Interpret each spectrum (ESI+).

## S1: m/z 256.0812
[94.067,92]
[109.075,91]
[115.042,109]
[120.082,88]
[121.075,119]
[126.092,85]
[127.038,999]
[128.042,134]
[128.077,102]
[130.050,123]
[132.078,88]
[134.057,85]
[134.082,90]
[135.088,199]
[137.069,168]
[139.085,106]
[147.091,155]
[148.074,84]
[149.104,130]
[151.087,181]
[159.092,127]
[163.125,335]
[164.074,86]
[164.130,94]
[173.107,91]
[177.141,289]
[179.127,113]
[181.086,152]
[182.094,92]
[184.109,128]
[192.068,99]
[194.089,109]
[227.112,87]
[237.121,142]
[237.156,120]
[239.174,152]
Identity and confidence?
Best ion formula, uncertain: C11H14NO6+. This scan alone may not settle the call. RT 173 s.

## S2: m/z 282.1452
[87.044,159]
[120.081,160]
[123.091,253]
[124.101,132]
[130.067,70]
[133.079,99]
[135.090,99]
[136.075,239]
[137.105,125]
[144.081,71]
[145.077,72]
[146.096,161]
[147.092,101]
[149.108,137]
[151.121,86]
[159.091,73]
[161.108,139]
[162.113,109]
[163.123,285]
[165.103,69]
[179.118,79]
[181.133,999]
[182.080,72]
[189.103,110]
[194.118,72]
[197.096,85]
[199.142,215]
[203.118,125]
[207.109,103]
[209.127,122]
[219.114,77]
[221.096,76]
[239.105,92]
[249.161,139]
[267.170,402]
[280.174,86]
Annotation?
Low-mass fragments fit 159.091 C10H11N2+, 146.096 C10H12N+, 144.081 C10H10N+, 120.081 C8H10N+, 87.044 C4H7O2+. Commonly read as 120.081 (phenylalanine immonium), though other structures fit. RT 200 s.

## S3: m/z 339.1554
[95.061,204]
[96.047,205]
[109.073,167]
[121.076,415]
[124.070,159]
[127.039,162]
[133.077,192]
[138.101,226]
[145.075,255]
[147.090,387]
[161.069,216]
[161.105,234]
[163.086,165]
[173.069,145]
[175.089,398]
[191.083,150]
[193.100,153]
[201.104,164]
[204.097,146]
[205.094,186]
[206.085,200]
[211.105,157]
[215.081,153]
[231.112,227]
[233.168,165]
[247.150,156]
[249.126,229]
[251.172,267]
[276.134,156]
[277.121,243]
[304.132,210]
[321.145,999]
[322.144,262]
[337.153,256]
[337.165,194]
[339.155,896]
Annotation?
Best ion formula, uncertain: C14H24N2NaO6+. Another ion of the same compound would help confirm this. RT 177 s.

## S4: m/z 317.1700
[133.074,179]
[135.091,676]
[146.060,206] C9H8NO+
[147.092,177]
[149.106,999]
[158.084,171] C10H10N2+•
[161.107,299] C10H13N2+
[162.112,235] C7H16NO3+
[163.087,173] C9H11N2O+
[163.122,279] C10H15N2+
[172.110,190]
[173.108,267] C11H13N2+
[174.116,193] C11H14N2+•
[175.124,326]
[188.069,212]
[188.085,183]
[189.104,291]
[189.139,195] C12H17N2+
[190.108,217] C8H16NO4+
[191.117,850] C11H15N2O+
[203.116,565]
[204.122,190]
[208.122,196] C11H16N2O2+•
[209.127,509] C11H17N2O2+
[215.118,212] C13H15N2O+
[217.134,311] C13H17N2O+
[221.128,472] C12H17N2O2+
[227.140,186] C11H19N2O3+
[233.126,227]
[239.138,736] C12H19N2O3+
[245.127,374] C14H17N2O2+
[251.138,202] C13H19N2O3+
[263.137,374]
[281.149,628] C14H21N2O4+
[299.159,706] C14H23N2O5+
[317.169,933] C14H25N2O6+ precursor
Best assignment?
Likely formula C14H24N2O6 ([M+H]+, ion C14H25N2O6+). Likely class: Diazines. RT 176 s.

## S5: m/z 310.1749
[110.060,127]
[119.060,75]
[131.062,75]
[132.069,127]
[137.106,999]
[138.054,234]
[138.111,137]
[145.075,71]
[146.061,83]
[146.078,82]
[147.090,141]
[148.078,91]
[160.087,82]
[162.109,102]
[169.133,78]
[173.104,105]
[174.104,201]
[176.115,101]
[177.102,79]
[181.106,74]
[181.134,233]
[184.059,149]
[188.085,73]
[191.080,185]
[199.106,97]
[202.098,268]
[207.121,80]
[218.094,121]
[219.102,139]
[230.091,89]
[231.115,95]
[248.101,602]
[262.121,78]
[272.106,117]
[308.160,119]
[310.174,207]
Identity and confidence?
Candidate ion formulas, none certain: C15H24N3O4+ (80% of fragment height). Low-mass fragments fit 119.060 C7H7N2+. RT 167 s.

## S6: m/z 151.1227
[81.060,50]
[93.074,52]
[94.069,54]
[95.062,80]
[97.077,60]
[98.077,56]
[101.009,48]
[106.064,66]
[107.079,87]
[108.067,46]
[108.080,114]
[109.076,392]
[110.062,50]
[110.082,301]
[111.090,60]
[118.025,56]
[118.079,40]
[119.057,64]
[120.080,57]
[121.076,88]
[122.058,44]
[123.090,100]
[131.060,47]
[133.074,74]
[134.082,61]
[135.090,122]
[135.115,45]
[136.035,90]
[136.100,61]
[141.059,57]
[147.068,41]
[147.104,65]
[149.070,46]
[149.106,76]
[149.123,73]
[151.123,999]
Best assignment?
Likely formula C9H14N2 ([M+H]+, ion C9H15N2+). RT 168 s.

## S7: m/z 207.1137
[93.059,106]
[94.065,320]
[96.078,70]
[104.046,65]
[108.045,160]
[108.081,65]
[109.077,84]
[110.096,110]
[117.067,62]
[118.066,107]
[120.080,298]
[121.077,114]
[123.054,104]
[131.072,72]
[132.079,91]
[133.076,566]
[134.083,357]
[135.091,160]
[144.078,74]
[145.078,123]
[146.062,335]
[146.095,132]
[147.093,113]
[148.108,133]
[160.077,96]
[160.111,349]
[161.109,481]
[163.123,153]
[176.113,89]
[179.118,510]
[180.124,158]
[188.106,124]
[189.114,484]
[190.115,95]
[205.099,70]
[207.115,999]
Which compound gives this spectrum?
Losses from the precursor: CO to 179.118, CO2 to 163.123, CH2O2 to 161.109. Low-mass fragments fit 118.066 C8H8N+, 110.096 C7H12N+, 109.077 C6H9N2+, 108.081 C7H10N+, 108.045 C6H6NO+, 94.065 C6H8N+. RT 198 s.

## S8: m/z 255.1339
[106.063,294]
[118.068,212]
[121.078,285]
[122.082,208] C4H12NO3+
[123.063,189]
[123.089,382]
[133.076,550] C8H9N2+
[135.090,273]
[136.080,201]
[137.070,266] C7H9N2O+
[137.107,285] C8H13N2+
[145.074,218]
[147.092,774]
[148.096,424] C6H14NO3+
[149.105,346]
[151.089,204]
[159.091,222] C10H11N2+
[160.098,216] C10H12N2+•
[161.106,485]
[162.053,201]
[163.088,204]
[165.101,260]
[171.093,204]
[173.108,453] C11H13N2+
[175.124,206] C11H15N2+
[177.104,514]
[183.092,197] C12H11N2+
[189.101,697] C11H13N2O+
[191.117,197] C11H15N2O+
[201.103,202] C12H13N2O+
[207.108,267]
[219.111,353]
[225.122,201] C11H17N2O3+
[237.123,999] C12H17N2O3+
[238.125,239]
[255.137,378] C12H19N2O4+ precursor
Which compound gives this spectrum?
Likely formula C12H18N2O4 ([M+H]+, ion C12H19N2O4+). RT 194 s.

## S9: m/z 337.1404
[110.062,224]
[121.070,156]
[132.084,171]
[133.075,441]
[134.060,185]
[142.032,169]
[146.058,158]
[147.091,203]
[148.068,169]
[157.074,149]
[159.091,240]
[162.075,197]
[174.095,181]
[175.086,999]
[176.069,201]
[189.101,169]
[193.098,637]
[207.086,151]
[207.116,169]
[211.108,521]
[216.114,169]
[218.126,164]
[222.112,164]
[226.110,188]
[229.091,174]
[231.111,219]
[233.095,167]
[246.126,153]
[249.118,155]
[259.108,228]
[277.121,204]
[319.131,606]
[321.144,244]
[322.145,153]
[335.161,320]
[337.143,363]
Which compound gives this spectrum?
Losses from the precursor: H2O to 319.131, C2H4O2 to 277.121, C6H10O5 to 175.086, C8H13NO5 to 134.060. RT 191 s.

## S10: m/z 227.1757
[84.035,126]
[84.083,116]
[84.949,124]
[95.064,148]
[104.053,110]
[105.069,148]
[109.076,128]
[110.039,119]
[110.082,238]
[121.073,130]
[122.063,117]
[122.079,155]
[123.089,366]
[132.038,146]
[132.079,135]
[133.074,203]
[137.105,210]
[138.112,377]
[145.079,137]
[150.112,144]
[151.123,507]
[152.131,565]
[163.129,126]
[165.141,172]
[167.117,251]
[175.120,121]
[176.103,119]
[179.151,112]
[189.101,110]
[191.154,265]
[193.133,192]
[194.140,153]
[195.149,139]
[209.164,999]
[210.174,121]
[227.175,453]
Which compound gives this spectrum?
Best ion formula, uncertain: C12H23N2O2+. Much of the strong signal is not assigned to this ion. RT 199 s.

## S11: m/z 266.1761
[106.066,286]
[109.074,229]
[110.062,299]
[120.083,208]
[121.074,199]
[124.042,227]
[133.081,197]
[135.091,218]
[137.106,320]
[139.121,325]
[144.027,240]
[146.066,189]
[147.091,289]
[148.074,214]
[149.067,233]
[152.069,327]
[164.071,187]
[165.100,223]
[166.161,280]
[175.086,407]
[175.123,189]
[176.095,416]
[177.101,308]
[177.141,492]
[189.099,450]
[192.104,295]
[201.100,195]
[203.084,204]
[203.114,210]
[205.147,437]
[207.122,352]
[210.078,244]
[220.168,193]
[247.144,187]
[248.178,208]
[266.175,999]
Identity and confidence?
Best ion formula, uncertain: C15H24NO3+. Much of the strong signal is not assigned to this ion. RT 191 s.

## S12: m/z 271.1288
[96.082,368]
[98.059,451] C5H8NO+
[123.056,955] C6H7N2O+
[133.078,474]
[137.071,730] C7H9N2O+
[138.054,713] C7H8NO2+
[138.074,291]
[140.070,920] C7H10NO2+
[141.073,419]
[145.076,491] C9H9N2+
[147.053,306]
[148.093,308]
[149.072,945] C8H9N2O+
[149.105,542]
[151.085,375]
[159.091,363] C10H11N2+
[161.109,372]
[163.087,565] C9H11N2O+
[164.095,306] C9H12N2O+•
[177.101,671] C10H13N2O+
[179.082,738] C9H11N2O2+
[180.087,493] C6H14NO5+
[181.098,360] C9H13N2O2+
[184.062,417] C11H8N2O+•
[185.069,365] C8H11NO4+•
[189.104,424]
[191.082,570] C10H11N2O2+
[193.098,400] C10H13N2O2+
[197.095,432]
[198.093,291]
[207.116,338]
[209.091,752] C10H13N2O3+
[211.121,303] C11H17NO3+•
[253.118,301] C12H17N2O4+
[269.144,350]
[271.127,999] C12H19N2O5+ precursor
Best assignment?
Likely formula C12H18N2O5 ([M+H]+, ion C12H19N2O5+). RT 197 s.
Structure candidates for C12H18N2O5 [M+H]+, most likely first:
  6-(phenylhydrazinylidene)hexane-1,2,3,4,5-pentol, OCC(O)C(O)C(O)C(O)C=NNc1ccccc1, p=0.15
  something else, p=0.85

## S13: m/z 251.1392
[116.036,341] C7H4N2+•
[118.064,213] C8H8N+
[121.051,201] C7H7NO+•
[123.052,211]
[133.074,406]
[134.048,233] C7H6N2O+•
[137.073,273]
[147.055,579] C8H7N2O+
[147.090,297]
[148.081,312]
[149.107,350] C9H13N2+
[159.093,642]
[160.101,472]
[161.072,598]
[161.106,228]
[163.052,199]
[163.123,457] C10H15N2+
[171.096,211]
[173.066,199]
[173.107,984] C11H13N2+
[175.086,324] C10H11N2O+
[177.099,386]
[178.086,243] C10H12NO2+
[187.050,286]
[187.121,410]
[188.133,216]
[189.100,222]
[190.109,213] C11H14N2O+•
[191.082,239] C10H11N2O2+
[191.120,222]
[194.080,211] C10H12NO3+
[205.133,235] C12H17N2O+
[215.117,327] C13H15N2O+
[232.143,209]
[233.128,344] C13H17N2O2+
[251.139,999] C13H19N2O3+ precursor
Annotation?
Likely formula C13H18N2O3 ([M+H]+, ion C13H19N2O3+). RT 201 s.

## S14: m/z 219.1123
[86.058,93]
[105.057,78]
[107.073,172] C7H9N+•
[108.067,80]
[109.078,79]
[115.057,88]
[118.065,162] C8H8N+
[121.082,93]
[122.081,78]
[131.077,94]
[132.079,125]
[134.096,92] C9H12N+
[135.053,98]
[136.077,93]
[140.964,79]
[145.077,287] C9H9N2+
[146.061,92]
[146.085,150] C9H10N2+•
[147.089,150]
[149.109,105]
[158.086,116]
[159.092,621] C10H11N2+
[160.099,999] C10H12N2+•
[161.106,259] C10H13N2+
[165.100,158]
[170.083,138] C11H10N2+•
[171.059,88]
[173.108,175] C11H13N2+
[174.066,104]
[176.066,76]
[187.096,84]
[202.093,93]
[202.115,83]
[203.079,113]
[204.101,78]
[219.112,215] C12H15N2O2+ precursor
Best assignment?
Likely formula C12H14N2O2 ([M+H]+, ion C12H15N2O2+). RT 192 s.

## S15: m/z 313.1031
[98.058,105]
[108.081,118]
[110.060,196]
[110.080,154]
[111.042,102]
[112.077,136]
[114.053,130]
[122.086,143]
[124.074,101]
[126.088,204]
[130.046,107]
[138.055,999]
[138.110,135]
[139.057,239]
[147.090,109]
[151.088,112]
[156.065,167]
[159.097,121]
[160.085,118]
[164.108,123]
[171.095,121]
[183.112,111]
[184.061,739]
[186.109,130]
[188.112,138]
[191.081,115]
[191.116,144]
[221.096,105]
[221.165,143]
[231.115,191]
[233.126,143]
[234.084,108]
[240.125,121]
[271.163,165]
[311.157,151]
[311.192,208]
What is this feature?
Best ion formula, uncertain: C13H17N2O7+. RT 168 s.

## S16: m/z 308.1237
[111.044,129] C6H7O2+
[118.066,157] C8H8N+
[137.107,420] C8H13N2+
[146.076,219]
[161.071,115] C9H9N2O+
[161.103,116]
[170.080,147]
[173.072,124]
[174.105,676]
[175.085,151] C10H11N2O+
[175.110,115]
[176.117,123] C10H14N3+
[177.139,122] C11H17N2+
[181.099,135]
[181.132,156]
[184.084,131] C8H12N2O3+•
[187.087,108] C11H11N2O+
[191.083,260]
[200.084,127] C13H12O2+•
[201.098,107]
[202.098,561] C11H12N3O+
[203.114,108]
[204.109,109]
[216.109,137]
[217.096,157] C12H13N2O2+
[218.093,545] C11H12N3O2+
[219.104,134]
[220.107,186] C11H14N3O2+
[230.090,137] C9H14N2O5+•
[244.106,192] C13H14N3O2+
[248.102,999] C12H14N3O3+
[249.103,188]
[251.137,112]
[272.107,112]
[290.115,158] C14H16N3O4+
[308.121,173] C14H18N3O5+ precursor
Which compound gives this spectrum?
Likely formula C14H17N3O5 ([M+H]+, ion C14H18N3O5+). RT 169 s.

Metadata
Source: Solanum tuberosum
Instrument: maXis Impact
Study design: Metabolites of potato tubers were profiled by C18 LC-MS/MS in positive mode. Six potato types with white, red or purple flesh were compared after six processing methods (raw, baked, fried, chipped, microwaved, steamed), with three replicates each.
Strain: Russet Burbank
Treatment: Chips
Material: potato tuber
Flesh color: White
Method: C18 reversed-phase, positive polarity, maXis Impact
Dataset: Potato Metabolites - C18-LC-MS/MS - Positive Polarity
